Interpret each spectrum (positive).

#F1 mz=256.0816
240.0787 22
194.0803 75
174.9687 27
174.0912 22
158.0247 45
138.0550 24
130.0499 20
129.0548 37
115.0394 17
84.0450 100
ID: Ion C11H14NO6+, likely [M+H]+ of C11H13NO6; structure open. Confidence 0.87. tR 6.2 min.
Candidates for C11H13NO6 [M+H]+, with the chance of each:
  Diroximel, COC(=O)C=CC(=O)OCCN1C(=O)CCC1=O (0.10)
  other (0.90)
Peak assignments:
  138.0550: C7H8NO2+ (loss of C4H6O4)
  130.0499: C5H8NO3+ (loss of C6H6O3)
  129.0548: C6H9O3+ (loss of C5H5NO3)
  115.0394: C5H7O3+ (loss of C6H7NO3)
  84.0450: C4H6NO+ (loss of C7H8O5)

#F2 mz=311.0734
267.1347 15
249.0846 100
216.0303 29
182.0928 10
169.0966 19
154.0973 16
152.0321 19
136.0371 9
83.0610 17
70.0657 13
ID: Small ions: 154.0973 C7H12N3O+, 83.0610 C4H7N2+, 70.0657 C4H8N+. tR 6.3 min.

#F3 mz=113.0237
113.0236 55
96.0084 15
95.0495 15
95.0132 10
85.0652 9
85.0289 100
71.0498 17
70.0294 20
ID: Ion formula probably C5H5O3+. Confidence 0.53. tR 6.2 min.
Peak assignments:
  113.0236: precursor
  95.0132: C5H3O2+ (loss of H2O)
  85.0289: C4H5O2+ (loss of CO)

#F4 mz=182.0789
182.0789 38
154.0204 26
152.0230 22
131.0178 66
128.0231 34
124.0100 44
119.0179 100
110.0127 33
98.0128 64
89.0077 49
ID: Composition C7H13NNaO3+; not identified further. This ion alone may not settle the call. Some main peaks are unassigned, so the spectrum may be mixed. tR 6.3 min.

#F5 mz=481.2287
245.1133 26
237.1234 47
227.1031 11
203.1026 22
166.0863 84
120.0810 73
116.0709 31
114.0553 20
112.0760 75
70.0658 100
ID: Ion formula probably C22H33N4O8+. Confidence 0.51. tR 6.2 min.
Peak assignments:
  245.1133: C10H17N2O5+
  237.1234: C12H17N2O3+
  227.1031: C10H15N2O4+
  203.1026: C8H15N2O4+
  166.0863: C9H12NO2+
  120.0810: C8H10N+
  116.0709: C5H10NO2+
  114.0553: C5H8NO2+
  112.0760: C6H10NO+
  70.0658: C4H8N+

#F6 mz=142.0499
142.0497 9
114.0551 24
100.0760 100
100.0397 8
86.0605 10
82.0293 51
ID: Composition C6H8NO3+; not identified further. Some main peaks are unassigned, so the spectrum may be mixed. tR 6.3 min.

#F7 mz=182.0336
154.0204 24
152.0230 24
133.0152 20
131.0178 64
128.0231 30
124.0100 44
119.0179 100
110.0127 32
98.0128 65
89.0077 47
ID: Losses from the precursor: CH2O to 152.0230. tR 6.3 min.

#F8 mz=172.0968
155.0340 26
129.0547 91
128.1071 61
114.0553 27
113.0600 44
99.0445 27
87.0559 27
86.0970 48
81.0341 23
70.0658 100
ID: Ion C8H14NO3+, likely [M+H]+ of C8H13NO3; structure open. Confidence 0.84. tR 6.3 min.
Peak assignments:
  129.0547: C6H9O3+ (loss of C2H5N)
  128.1071: C7H14NO+ (loss of CO2)
  114.0553: C5H8NO2+ (loss of C3H6O)
  113.0600: C6H9O2+ (loss of C2H5NO)
  99.0445: C5H7O2+ (loss of C3H7NO)
  86.0970: C5H12N+ (loss of C3H2O3)
  81.0341: C5H5O+ (loss of C3H9NO2)
  70.0658: C4H8N+ (loss of C4H6O3)

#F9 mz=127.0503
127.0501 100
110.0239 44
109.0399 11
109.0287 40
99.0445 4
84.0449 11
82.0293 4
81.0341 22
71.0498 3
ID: [M+H]+ of C5H6N2O2; best candidate, uncertain: Thymine, Cc1cnc(O)nc1O. Confidence 0.52. tR 6.2 min.
Candidates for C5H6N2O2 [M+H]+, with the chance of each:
  Thymine, Cc1cnc(O)nc1O (0.52)
  other (0.48)
Peak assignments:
  127.0501: precursor
  110.0239: C5H4NO2+ (loss of NH3)
  109.0399: C5H5N2O+ (loss of H2O)
  84.0449: C4H6NO+ (loss of HNCO)
  82.0293: C4H4NO+ (loss of CH3NO)
  71.0498: C4H7O+ (loss of CN2O)

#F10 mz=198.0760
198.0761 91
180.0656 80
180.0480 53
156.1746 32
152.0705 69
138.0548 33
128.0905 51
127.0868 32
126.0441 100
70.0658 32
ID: Composition C9H12NO4+; not identified further. tR 6.2 min.

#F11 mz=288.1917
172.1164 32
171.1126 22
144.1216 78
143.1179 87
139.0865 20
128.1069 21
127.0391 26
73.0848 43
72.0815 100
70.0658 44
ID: Ion C13H26N3O4+, likely [M+H]+ of C13H25N3O4; structure open. Confidence 0.85. tR 6.3 min.
Candidates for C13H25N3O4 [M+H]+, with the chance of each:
  Gly-Ile-Val, CCC(C)C(NC(=O)CN)C(=O)NC(C(=O)O)C(C)C (0.14)
  Ala-Val-Val, CC(N)C(=O)NC(C(=O)NC(C(=O)O)C(C)C)C(C)C (0.10)
  Val-Gly-Ile, CCC(C)C(NC(=O)CNC(=O)C(N)C(C)C)C(=O)O (0.10)
  Val-Ala-Val, CC(NC(=O)C(N)C(C)C)C(=O)NC(C(=O)O)C(C)C (0.08)
  Gly-Leu-Val, CC(C)CC(NC(=O)CN)C(=O)NC(C(=O)O)C(C)C (0.04)
  other (0.54)
Peak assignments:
  171.1126: C8H15N2O2+ (loss of C5H11NO2)
  143.1179: C7H15N2O+ (loss of C6H11NO3)
  139.0865: C7H11N2O+ (loss of C6H15NO3)
  128.1069: C7H14NO+ (loss of C6H12N2O3)
  127.0391: C6H7O3+ (loss of C7H19N3O)
  72.0815: C4H10N+
  70.0658: C4H8N+

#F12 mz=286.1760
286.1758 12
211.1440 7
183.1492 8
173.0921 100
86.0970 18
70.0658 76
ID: Tentatively Ile-Pro-Gly, CCC(C)C(N)C(=O)N1CCCC1C(=O)NCC(=O)O or a related isomer (C13H23N3O4, [M+H]+). Class: Carboxylic acids and derivatives. Confidence 0.51. tR 6.3 min.
Candidates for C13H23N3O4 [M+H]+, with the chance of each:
  Leu-Pro-Gly, CC(C)CC(N)C(=O)N1CCCC1C(=O)NCC(=O)O (0.30)
  Ile-Pro-Gly, CCC(C)C(N)C(=O)N1CCCC1C(=O)NCC(=O)O (0.10)
  other (0.60)
Peak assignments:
  286.1758: precursor
  211.1440: C11H19N2O2+ (loss of C2H5NO2)
  183.1492: C10H19N2O+ (loss of C3H5NO3)
  173.0921: C7H13N2O3+ (loss of C6H11NO)
  86.0970: C5H12N+
  70.0658: C4H8N+

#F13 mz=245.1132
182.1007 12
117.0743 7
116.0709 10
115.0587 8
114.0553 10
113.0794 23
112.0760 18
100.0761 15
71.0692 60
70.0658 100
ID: Ion C10H17N2O5+, likely [M+H]+ of C10H16N2O5; structure open. Class: Carboxylic acids and derivatives. Confidence 0.82. tR 6.2 min.
Peak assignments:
  116.0709: C5H10NO2+ (loss of C5H7NO3)
  114.0553: C5H8NO2+ (loss of C5H9NO3)
  112.0760: C6H10NO+ (loss of C4H7NO4)
  100.0761: C5H10NO+ (loss of C5H7NO4)
  70.0658: C4H8N+ (loss of C6H9NO5)

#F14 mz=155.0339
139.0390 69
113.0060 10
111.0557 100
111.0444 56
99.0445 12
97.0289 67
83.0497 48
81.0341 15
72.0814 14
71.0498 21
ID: Composition C7H7O4+; not identified further. Confidence 0.99. tR 6.2 min.
Peak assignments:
  111.0444: C6H7O2+ (loss of CO2)
  99.0445: C5H7O2+ (loss of C2O2)
  97.0289: C5H5O2+ (loss of C2H2O2)
  83.0497: C5H7O+ (loss of C2O3)
  81.0341: C5H5O+ (loss of C2H2O3)
  71.0498: C4H7O+ (loss of C3O3)

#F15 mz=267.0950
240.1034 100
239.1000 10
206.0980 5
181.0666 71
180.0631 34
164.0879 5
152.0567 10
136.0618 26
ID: Composition C10H16N2NaO5+; not identified further. This ion alone may not settle the call. Some main peaks are unassigned, so the spectrum may be mixed. tR 6.3 min.

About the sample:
Study organism: Streptomyces
MS platform: Q Exactive
Study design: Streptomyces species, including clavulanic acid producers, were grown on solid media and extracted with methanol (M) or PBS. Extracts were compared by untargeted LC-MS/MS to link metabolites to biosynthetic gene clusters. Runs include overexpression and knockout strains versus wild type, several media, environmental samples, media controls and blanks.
This injection: genotype: wild type; extract: methanol
Project: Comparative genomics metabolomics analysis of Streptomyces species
